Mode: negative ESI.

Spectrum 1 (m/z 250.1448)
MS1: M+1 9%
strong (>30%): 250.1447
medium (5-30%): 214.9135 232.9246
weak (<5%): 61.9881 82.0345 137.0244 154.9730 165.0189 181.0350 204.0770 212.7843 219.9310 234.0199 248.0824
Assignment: Formula: undetermined. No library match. RT 3.0 min. Collision energy 30.

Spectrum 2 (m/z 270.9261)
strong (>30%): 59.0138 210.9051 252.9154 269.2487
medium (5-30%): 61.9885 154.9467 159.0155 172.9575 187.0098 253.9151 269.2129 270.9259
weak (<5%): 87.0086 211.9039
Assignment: Precursor loses H2O to 252.9154, C2H4O2 to 210.9051. Fragments with one fitting formula: 59.0138 C2H3O2-. Formula: undetermined. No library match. RT 6.1 min. Collision energy 30.

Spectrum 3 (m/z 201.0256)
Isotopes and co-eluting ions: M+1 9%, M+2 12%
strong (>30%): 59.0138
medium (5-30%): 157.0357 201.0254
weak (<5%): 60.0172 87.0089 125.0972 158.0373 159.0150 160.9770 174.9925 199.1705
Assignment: Ranked ion formulas (unconfirmed): C5H13O4S2- 0.12. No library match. RT 9.4 min. Collision energy 30.

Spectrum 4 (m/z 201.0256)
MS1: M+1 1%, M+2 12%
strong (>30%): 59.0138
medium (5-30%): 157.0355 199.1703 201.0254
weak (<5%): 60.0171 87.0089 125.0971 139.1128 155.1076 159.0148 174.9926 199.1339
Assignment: Ranked ion formulas (unconfirmed): C5H13O4S2- 0.11. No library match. RT 11.8 min. Collision energy 30.

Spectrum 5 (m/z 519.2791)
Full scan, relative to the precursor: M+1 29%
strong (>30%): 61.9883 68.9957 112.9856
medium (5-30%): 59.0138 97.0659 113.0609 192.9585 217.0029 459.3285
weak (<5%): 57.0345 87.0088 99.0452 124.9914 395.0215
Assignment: Fragments with one fitting formula: 113.0609 C6H9O2-, 97.0659 C6H9O-, 59.0138 C2H3O2-. Formula: undetermined. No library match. RT 12.3 min. Collision energy 30.

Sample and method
Instrument: Thermo Q Exactive Orbitrap
Run type: pooled QC
Sample: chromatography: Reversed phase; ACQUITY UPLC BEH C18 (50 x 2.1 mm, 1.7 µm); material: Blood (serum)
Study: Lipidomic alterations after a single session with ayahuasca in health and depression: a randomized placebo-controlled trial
